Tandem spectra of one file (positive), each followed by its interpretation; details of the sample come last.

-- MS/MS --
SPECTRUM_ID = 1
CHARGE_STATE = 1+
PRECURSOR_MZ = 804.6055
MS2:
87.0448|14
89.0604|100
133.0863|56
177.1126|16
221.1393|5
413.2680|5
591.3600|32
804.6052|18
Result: Best ion formula, uncertain: C40H86NO14+. Class: Organooxygen compounds. Estimated probability 0.50. tR 116 s.
Structure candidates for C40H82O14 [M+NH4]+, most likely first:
0.42 CCCCCCCCCCCCCCOCCOCCOCCOCCOCCOCCOCCOCCOCCOCCOCCOCCOCCO
0.58 none of these
Peaks:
m/z 87.0448 C4H7O2+
m/z 89.0604 C4H9O2+
m/z 133.0863 C6H13O3+
m/z 177.1126 C8H17O4+
m/z 221.1393 C10H21O5+
m/z 591.3600 C26H55O14+
m/z 804.6052 precursor

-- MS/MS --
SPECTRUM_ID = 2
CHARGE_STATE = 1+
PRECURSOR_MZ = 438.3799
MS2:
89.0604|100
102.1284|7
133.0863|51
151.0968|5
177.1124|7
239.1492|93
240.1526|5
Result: C23H52NO6+; most likely C23H48O6 as [M+NH4]+. No structure assigned. Class: Organooxygen compounds. Estimated probability 0.89. tR 117 s.
Structure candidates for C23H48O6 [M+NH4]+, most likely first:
0.20 2-[2-[2-[2-(2-tridecoxyethoxy)ethoxy]ethoxy]ethoxy]ethanol, CCCCCCCCCCCCCOCCOCCOCCOCCOCCO
0.11 CCCCCCCCCCCC(C)OCCOCCOCCOCCOCCO (in silico)
0.69 none of these
Peaks:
m/z 151.0968 C6H15O4+
m/z 239.1492 C10H23O6+

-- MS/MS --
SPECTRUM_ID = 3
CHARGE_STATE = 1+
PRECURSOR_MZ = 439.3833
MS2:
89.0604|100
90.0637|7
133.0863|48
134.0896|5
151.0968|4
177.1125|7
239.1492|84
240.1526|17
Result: C23H52NO6+; most likely C23H48O6 as [M+NH4]+. No structure assigned. Class: Organooxygen compounds. What was isolated is the M+1 isotope of that ion. Estimated probability 0.92. tR 118 s.

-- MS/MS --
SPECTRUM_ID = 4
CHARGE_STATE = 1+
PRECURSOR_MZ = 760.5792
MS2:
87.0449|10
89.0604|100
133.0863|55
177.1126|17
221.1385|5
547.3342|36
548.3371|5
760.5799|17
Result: C38H82NO13+; most likely C38H78O13 as [M+NH4]+. No structure assigned. Class: Organooxygen compounds. Estimated probability 0.81. tR 118 s.
Structure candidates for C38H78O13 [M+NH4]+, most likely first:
0.36 CCCCCCCCCCCCCCOCCOCCOCCOCCOCCOCCOCCOCCOCCOCCOCCOCCO
0.03 CCCCCCCCCCCCC(C)OCCOCCOCCOCCOCCOCCOCCOCCOCCOCCOCCOCCO (in silico)
0.61 none of these
Peaks:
m/z 87.0449 C4H7O2+
m/z 89.0604 C4H9O2+
m/z 133.0863 C6H13O3+
m/z 177.1126 C8H17O4+
m/z 547.3342 C24H51O13+
m/z 760.5799 precursor

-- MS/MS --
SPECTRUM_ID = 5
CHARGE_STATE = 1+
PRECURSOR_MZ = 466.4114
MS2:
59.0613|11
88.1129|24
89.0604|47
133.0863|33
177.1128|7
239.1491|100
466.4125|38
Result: Best ion formula, uncertain: C25H56NO6+. Estimated probability 0.89. tR 120 s.
Peaks:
m/z 239.1491 C10H23O6+
m/z 466.4125 precursor

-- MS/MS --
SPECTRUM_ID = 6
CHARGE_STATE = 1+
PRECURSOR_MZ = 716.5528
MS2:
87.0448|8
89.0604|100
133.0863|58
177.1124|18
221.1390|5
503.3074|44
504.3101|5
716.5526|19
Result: C36H78NO12+; most likely C36H74O12 as [M+NH4]+. No structure assigned. Class: Organooxygen compounds. Estimated probability 0.77. tR 121 s.
Structure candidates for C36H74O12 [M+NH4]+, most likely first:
0.46 CCCCCCCCCCCCCCOCCOCCOCCOCCOCCOCCOCCOCCOCCOCCOCCO
0.54 none of these
Peaks:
m/z 87.0448 C4H7O2+
m/z 89.0604 C4H9O2+
m/z 133.0863 C6H13O3+
m/z 177.1124 C8H17O4+
m/z 221.1390 C10H21O5+
m/z 503.3074 C22H47O12+
m/z 716.5526 precursor

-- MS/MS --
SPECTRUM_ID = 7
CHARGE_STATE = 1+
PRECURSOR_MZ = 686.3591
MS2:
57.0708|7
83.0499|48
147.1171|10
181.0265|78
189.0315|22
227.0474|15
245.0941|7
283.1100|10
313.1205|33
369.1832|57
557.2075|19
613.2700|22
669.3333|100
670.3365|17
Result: C34H58NO9P2+; most likely C34H54O9P2 as [M+NH4]+. No structure assigned. Estimated probability 0.80. tR 122 s.
Peaks:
m/z 57.0708 C4H9+
m/z 83.0499 C5H7O+
m/z 147.1171 C11H15+
m/z 181.0265 C5H10O5P+
m/z 189.0315 C7H10O4P+
m/z 227.0474 C10H12O4P+
m/z 245.0941 C11H18O4P+
m/z 283.1100 C14H20O4P+
m/z 313.1205 C15H22O5P+
m/z 369.1832 C19H30O5P+
m/z 557.2075 C26H39O9P2+
m/z 613.2700 C30H47O9P2+
m/z 669.3333 C34H55O9P2+

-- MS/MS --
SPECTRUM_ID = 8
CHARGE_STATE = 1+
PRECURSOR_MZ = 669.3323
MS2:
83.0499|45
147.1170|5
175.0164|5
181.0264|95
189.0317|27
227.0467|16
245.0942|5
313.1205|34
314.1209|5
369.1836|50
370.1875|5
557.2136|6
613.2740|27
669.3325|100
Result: C34H55O9P2+; most likely C34H54O9P2 as [M+H]+. No structure assigned. Estimated probability 0.83. tR 124 s.
Structure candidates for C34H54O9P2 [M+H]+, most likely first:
0.19 COP(=O)(OCC1(CO)COP(=O)(Oc2ccc(C(C)(C)C)cc2C(C)(C)C)OC1)Oc1ccc(C(C)(C)C)cc1C(C)(C)C (in silico)
0.81 none of these
Peaks:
m/z 83.0499 C5H7O+
m/z 147.1170 C11H15+
m/z 175.0164 C6H8O4P+
m/z 181.0264 C5H10O5P+
m/z 189.0317 C7H10O4P+
m/z 245.0942 C11H18O4P+
m/z 313.1205 C15H22O5P+
m/z 369.1836 C19H30O5P+
m/z 613.2740 C30H47O9P2+
m/z 669.3325 precursor

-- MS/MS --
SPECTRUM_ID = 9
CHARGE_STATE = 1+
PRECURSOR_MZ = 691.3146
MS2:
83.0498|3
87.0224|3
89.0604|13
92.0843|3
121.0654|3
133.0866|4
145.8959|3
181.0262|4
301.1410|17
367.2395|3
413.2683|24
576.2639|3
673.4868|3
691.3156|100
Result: C34H54NaO9P2+; most likely C34H54O9P2 as [M+Na]+. No structure assigned. This ion alone may not settle the call. Estimated probability 0.79. tR 124 s.
Peaks:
m/z 83.0498 C5H7O+
m/z 121.0654 C8H9O+
m/z 367.2395 C19H37NaO3P+
m/z 691.3156 precursor

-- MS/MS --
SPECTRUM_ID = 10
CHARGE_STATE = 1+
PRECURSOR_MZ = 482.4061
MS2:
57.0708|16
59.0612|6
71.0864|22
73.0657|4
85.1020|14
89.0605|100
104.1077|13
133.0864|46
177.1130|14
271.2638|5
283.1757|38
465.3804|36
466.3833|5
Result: C25H56NO7+; most likely C25H52O7 as [M+NH4]+. No structure assigned. Class: Organooxygen compounds. Estimated probability 0.87. tR 125 s.
Structure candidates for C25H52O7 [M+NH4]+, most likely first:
0.28 CCCCCCCCCCCCCOCCOCCOCCOCCOCCOCCO
0.06 CCCCCCCCCCCC(C)OCCOCCOCCOCCOCCOCCO (in silico)
0.66 none of these
Peaks:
m/z 57.0708 C4H9+
m/z 71.0864 C5H11+
m/z 73.0657 C4H9O+
m/z 85.1020 C6H13+
m/z 283.1757 C12H27O7+
m/z 465.3804 C25H53O7+

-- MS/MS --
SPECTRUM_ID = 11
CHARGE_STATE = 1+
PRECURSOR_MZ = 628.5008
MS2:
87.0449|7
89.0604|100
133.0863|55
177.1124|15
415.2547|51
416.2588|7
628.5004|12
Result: C32H70NO10+; most likely C32H66O10 as [M+NH4]+. No structure assigned. Class: Organooxygen compounds. Estimated probability 0.79. tR 125 s.
Structure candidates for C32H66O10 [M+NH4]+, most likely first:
0.29 CCCCCCCCCCCCCCOCCOCCOCCOCCOCCOCCOCCOCCOCCO
0.04 CCCCCCCCCCCCC(C)OCCOCCOCCOCCOCCOCCOCCOCCOCCO (in silico)
0.67 none of these
Peaks:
m/z 87.0449 C4H7O2+
m/z 89.0604 C4H9O2+
m/z 133.0863 C6H13O3+
m/z 177.1124 C8H17O4+
m/z 415.2547 C18H39O10+
m/z 628.5004 precursor

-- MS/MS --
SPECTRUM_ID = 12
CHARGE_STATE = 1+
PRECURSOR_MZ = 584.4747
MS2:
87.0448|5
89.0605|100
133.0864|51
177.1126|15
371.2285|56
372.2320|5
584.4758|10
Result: Tentatively CCCCCCCCCCCCCCOCCOCCOCCOCCOCCOCCOCCOCCO or a related isomer (C30H62O9, [M+NH4]+). Class: Organooxygen compounds. Estimated probability 0.59. tR 129 s.
Structure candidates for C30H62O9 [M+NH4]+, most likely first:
0.59 CCCCCCCCCCCCCCOCCOCCOCCOCCOCCOCCOCCOCCO
0.41 none of these
Peaks:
m/z 87.0448 C4H7O2+
m/z 89.0605 C4H9O2+
m/z 133.0864 C6H13O3+
m/z 177.1126 C8H17O4+
m/z 371.2285 C16H35O9+
m/z 584.4758 precursor

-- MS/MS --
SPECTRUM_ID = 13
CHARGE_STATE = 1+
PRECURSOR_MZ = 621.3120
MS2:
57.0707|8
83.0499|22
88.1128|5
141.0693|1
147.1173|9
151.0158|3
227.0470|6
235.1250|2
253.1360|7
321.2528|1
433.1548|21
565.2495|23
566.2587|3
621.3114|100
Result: Best ion formula, uncertain: C33H51O7P2+. Estimated probability 0.58. tR 129 s.
Structure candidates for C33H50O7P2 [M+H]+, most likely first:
0.30 CC(C)(C)c1ccc(OP2OCC3(CO2)COP(=O)(Oc2ccc(C(C)(C)C)cc2C(C)(C)C)OC3)c(C(C)(C)C)c1
0.70 none of these
Peaks:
m/z 57.0707 C4H9+
m/z 83.0499 C5H7O+
m/z 141.0693 C4H14O3P+
m/z 147.1173 C11H15+
m/z 151.0158 C4H8O4P+
m/z 227.0470 C10H12O4P+
m/z 433.1548 C19H31O7P2+
m/z 565.2495 C29H43O7P2+
m/z 566.2587 C29H44O7P2+•
m/z 621.3114 precursor

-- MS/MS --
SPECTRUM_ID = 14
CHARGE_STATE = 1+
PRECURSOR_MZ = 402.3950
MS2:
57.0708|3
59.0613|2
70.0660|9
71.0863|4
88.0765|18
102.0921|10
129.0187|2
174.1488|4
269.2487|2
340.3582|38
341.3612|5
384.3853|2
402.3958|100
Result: Tentatively 2-[2-(2-hydroxyethoxy)ethyl-octadecylamino]ethanol, CCCCCCCCCCCCCCCCCCN(CCO)CCOCCO or a related isomer (C24H51NO3, [M+H]+). Class: Organonitrogen compounds. Estimated probability 0.63. tR 130 s.
Structure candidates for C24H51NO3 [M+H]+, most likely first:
0.63 2-[2-(2-hydroxyethoxy)ethyl-octadecylamino]ethanol, CCCCCCCCCCCCCCCCCCN(CCO)CCOCCO
0.37 none of these
Peaks:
m/z 57.0708 C4H9+
m/z 70.0660 C4H8N+
m/z 71.0863 C5H11+
m/z 88.0765 C4H10NO+
m/z 102.0921 C5H12NO+
m/z 174.1488 C9H20NO2+
m/z 340.3582 C22H46NO+
m/z 384.3853 C24H50NO2+
m/z 402.3958 precursor

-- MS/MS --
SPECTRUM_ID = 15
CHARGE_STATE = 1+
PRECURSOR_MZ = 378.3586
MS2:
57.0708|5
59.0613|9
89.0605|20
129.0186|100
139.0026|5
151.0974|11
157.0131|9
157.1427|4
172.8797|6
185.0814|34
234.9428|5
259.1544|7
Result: Best ion formula, uncertain: C21H48NO4+. tR 131 s.

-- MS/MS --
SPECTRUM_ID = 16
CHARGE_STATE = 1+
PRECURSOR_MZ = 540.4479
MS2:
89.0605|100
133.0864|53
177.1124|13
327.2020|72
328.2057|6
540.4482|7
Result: Tentatively CCCCCCCCCCCCCCOCCOCCOCCOCCOCCOCCOCCO or a related isomer (C28H58O8, [M+NH4]+). Class: Organooxygen compounds. Estimated probability 0.61. tR 132 s.
Structure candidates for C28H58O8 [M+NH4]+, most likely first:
0.61 CCCCCCCCCCCCCCOCCOCCOCCOCCOCCOCCOCCO
0.39 none of these
Peaks:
m/z 327.2020 C14H31O8+
m/z 540.4482 precursor

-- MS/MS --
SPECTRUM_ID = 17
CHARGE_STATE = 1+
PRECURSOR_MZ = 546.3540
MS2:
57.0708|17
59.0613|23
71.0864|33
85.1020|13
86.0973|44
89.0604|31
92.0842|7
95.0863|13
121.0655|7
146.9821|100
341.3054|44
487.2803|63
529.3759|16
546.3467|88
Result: Tentative formulas, best first: C26H54NNaO7P+, score 0.49. By mass alone: 121.0655 C8H9O+, 95.0863 C7H11+, 89.0604 C4H9O2+, 86.0973 C5H12N+, 85.1020 C6H13+, 71.0864 C5H11+, 59.0613 C2H7N2+, 57.0708 C4H9+. Possible markers: 89.0604 (polyethylene glycol unit), 86.0973 (leucine or isoleucine immonium). tR 132 s.

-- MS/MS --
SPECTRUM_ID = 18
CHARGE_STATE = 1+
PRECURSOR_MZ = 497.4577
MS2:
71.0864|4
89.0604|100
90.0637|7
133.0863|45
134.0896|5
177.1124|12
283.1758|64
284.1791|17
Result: Composition C31H61O4+; not identified further. Class: Fatty Acyls. A better scan would help confirm this. Estimated probability 0.93. tR 136 s.
Peaks:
m/z 71.0864 C5H11+

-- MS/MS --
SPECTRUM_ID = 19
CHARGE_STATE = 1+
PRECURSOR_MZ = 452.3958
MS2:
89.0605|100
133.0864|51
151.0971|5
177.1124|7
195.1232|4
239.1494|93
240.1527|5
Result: Likely CCCCCCCCCCCCCCOCCOCCOCCOCCOCCO or a close isomer (C24H50O6, [M+NH4]+). Class: Organooxygen compounds. Estimated probability 0.75. tR 139 s.
Structure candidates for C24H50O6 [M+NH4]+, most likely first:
0.75 CCCCCCCCCCCCCCOCCOCCOCCOCCOCCO
0.25 none of these
Peaks:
m/z 151.0971 C6H15O4+
m/z 195.1232 C8H19O5+
m/z 239.1494 C10H23O6+

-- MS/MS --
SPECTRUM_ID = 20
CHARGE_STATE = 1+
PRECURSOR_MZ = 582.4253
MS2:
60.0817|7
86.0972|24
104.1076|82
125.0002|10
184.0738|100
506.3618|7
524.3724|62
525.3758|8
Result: By mass alone: 104.1076 C5H14NO+, 86.0972 C5H12N+, 60.0817 C3H10N+. Possible markers: 104.1076 (choline). tR 141 s.

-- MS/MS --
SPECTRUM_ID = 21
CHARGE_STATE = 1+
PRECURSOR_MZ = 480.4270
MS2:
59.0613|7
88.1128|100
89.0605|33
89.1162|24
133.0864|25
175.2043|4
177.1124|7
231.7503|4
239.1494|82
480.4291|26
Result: Best ion formula, uncertain: C26H58NO6+. Estimated probability 0.80. tR 141 s.
Peaks:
m/z 239.1494 C10H23O6+
m/z 480.4291 precursor

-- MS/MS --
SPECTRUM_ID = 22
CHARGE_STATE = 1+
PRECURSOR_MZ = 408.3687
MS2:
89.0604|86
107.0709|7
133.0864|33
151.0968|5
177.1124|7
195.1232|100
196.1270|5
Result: Tentatively 2-[2-[2-(2-tetradecoxyethoxy)ethoxy]ethoxy]ethanol, CCCCCCCCCCCCCCOCCOCCOCCOCCO or a related isomer (C22H46O5, [M+NH4]+). Class: Organooxygen compounds. Estimated probability 0.64. tR 143 s.
Structure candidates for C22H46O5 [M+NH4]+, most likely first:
0.64 2-[2-[2-(2-tetradecoxyethoxy)ethoxy]ethoxy]ethanol, CCCCCCCCCCCCCCOCCOCCOCCOCCO
0.36 none of these
Peaks:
m/z 107.0709 C4H11O3+
m/z 151.0968 C6H15O4+
m/z 195.1232 C8H19O5+

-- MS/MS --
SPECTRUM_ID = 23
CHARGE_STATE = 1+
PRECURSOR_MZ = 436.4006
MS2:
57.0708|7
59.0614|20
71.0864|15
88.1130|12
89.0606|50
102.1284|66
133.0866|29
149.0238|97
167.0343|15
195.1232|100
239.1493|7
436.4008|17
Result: Best ion formula, uncertain: C24H54NO5+. Estimated probability 0.66. tR 145 s.
Peaks:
m/z 57.0708 C4H9+
m/z 71.0864 C5H11+
m/z 195.1232 C8H19O5+
m/z 436.4008 precursor

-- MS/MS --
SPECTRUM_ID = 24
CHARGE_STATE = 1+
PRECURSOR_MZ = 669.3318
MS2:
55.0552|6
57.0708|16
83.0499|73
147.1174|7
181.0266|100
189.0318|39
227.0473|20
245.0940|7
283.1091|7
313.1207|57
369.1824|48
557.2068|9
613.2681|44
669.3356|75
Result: C34H55O9P2+; most likely C34H54O9P2 as [M+H]+. No structure assigned. Estimated probability 0.84. tR 145 s.
Structure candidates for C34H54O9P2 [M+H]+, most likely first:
0.19 COP(=O)(OCC1(CO)COP(=O)(Oc2ccc(C(C)(C)C)cc2C(C)(C)C)OC1)Oc1ccc(C(C)(C)C)cc1C(C)(C)C (in silico)
0.81 none of these
Peaks:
m/z 55.0552 C4H7+
m/z 57.0708 C4H9+
m/z 83.0499 C5H7O+
m/z 147.1174 C11H15+
m/z 181.0266 C5H10O5P+
m/z 189.0318 C7H10O4P+
m/z 227.0473 C10H12O4P+
m/z 245.0940 C11H18O4P+
m/z 313.1207 C15H22O5P+
m/z 557.2068 C26H39O9P2+
m/z 669.3356 precursor

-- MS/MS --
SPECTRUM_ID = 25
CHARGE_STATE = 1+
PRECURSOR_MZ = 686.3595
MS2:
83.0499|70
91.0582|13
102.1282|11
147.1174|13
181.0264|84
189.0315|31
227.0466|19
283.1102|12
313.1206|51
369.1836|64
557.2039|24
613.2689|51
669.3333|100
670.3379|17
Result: C34H58NO9P2+; most likely C34H54O9P2 as [M+NH4]+. No structure assigned. Estimated probability 0.78. tR 147 s.
Peaks:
m/z 83.0499 C5H7O+
m/z 147.1174 C11H15+
m/z 181.0264 C5H10O5P+
m/z 189.0315 C7H10O4P+
m/z 283.1102 C14H20O4P+
m/z 313.1206 C15H22O5P+
m/z 369.1836 C19H30O5P+
m/z 669.3333 C34H55O9P2+

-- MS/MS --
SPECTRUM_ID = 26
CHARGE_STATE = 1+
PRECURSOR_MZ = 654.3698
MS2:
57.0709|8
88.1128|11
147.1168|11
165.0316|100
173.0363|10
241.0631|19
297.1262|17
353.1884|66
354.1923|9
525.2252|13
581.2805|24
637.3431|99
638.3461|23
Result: By mass alone: 88.1128 C5H14N+, 57.0709 C4H9+. tR 158 s.

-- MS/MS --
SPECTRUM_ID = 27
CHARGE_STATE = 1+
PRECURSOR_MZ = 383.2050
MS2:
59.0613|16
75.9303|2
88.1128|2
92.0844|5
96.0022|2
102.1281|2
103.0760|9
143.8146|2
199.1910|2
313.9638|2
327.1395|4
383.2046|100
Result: By mass alone: 103.0760 C5H11O2+, 102.1281 C6H16N+, 88.1128 C5H14N+, 59.0613 C2H7N2+. tR 159 s.

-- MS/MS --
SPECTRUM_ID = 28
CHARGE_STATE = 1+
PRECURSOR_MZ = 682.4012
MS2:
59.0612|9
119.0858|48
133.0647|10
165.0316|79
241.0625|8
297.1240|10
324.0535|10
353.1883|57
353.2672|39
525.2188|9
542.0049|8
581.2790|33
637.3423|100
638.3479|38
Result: By mass alone: 119.0858 C9H11+, 59.0612 C2H7N2+. tR 160 s.

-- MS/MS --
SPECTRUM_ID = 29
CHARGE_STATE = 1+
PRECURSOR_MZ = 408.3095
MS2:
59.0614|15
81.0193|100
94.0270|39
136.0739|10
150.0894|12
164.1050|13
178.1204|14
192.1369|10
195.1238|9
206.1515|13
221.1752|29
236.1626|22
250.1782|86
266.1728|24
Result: Best ion formula, uncertain: C24H42NO4+. A better scan would help confirm this. Estimated probability 0.85. tR 161 s.
Structure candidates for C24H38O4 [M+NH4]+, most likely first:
0.26 Dioctyl Phthalate, CCCCCCCCOC(=O)c1ccccc1C(=O)OCCCCCCCC
0.05 Diisooctyl phthalate, CC(C)CCCCCOC(=O)c1ccccc1C(=O)OCCCCCC(C)C
0.04 1-O-heptyl 2-O-nonyl benzene-1,2-dicarboxylate, CCCCCCCCCOC(=O)c1ccccc1C(=O)OCCCCCCC
0.04 2-O-decyl 1-O-hexyl benzene-1,2-dicarboxylate, CCCCCCCCCCOC(=O)c1ccccc1C(=O)OCCCCCC
0.61 none of these
Peaks:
m/z 81.0193 CH5O4+
m/z 221.1752 C11H25O4+

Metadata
Organism or sample type: Homo sapiens
Preparation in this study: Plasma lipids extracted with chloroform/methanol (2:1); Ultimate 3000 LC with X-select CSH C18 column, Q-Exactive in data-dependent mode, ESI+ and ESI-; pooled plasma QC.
Method: positive mode (ESI+)
Material: plasma
Extract: chloroform/methanol (2:1)
Title: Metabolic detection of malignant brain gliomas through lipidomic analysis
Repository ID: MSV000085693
